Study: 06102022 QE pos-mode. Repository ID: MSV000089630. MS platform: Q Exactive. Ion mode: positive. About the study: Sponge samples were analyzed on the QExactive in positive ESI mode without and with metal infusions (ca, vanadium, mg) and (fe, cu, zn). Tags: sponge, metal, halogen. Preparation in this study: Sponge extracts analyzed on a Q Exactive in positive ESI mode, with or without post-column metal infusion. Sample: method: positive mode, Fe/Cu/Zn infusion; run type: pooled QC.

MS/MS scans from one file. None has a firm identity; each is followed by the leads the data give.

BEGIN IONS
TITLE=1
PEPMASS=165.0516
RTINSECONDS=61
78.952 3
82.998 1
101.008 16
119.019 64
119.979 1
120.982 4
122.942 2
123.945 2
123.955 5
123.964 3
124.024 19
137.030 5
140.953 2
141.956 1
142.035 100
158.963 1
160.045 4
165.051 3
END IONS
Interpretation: Likely magnesium adduct ion: MgC6H9N2O2+.

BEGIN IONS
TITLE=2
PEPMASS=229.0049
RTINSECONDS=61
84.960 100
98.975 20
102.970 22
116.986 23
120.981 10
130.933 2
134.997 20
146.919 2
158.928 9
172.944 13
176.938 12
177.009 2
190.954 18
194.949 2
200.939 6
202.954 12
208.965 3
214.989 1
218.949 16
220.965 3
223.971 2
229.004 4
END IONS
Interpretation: Likely inorganic or metal-containing ion.

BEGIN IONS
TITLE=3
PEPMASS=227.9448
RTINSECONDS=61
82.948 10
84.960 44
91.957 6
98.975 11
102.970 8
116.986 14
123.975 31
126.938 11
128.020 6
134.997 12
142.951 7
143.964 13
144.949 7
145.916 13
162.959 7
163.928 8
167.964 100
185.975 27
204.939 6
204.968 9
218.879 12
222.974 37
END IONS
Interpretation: Likely inorganic or metal-containing ion.

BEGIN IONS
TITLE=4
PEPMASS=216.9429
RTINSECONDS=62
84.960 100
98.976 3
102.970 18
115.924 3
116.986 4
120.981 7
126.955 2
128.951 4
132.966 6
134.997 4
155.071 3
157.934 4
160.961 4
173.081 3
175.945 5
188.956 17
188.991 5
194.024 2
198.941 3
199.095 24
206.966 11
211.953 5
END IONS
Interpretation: Likely inorganic or metal-containing ion.

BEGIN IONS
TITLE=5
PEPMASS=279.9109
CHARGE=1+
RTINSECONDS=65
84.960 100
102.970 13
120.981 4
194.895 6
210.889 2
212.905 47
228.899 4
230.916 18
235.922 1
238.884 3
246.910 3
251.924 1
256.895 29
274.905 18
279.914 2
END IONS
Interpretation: Likely inorganic or metal-containing ion.

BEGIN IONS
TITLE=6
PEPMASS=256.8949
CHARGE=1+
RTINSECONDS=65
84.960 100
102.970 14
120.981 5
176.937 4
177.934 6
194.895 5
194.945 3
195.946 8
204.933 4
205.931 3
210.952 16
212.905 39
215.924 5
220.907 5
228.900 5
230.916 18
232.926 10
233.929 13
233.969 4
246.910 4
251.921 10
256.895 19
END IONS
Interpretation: Likely inorganic or metal-containing ion.

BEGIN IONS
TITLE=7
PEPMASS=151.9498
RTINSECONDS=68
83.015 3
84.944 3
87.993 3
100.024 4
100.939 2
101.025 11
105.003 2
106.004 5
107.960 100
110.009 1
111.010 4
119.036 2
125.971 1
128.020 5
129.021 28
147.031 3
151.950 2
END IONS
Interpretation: Likely inorganic or metal-containing ion.

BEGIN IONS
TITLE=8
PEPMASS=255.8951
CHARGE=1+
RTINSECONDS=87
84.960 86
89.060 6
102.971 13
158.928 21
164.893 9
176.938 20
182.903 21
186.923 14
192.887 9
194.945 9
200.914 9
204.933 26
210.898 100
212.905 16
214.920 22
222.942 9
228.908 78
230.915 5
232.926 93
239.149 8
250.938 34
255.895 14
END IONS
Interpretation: Likely inorganic or metal-containing ion.
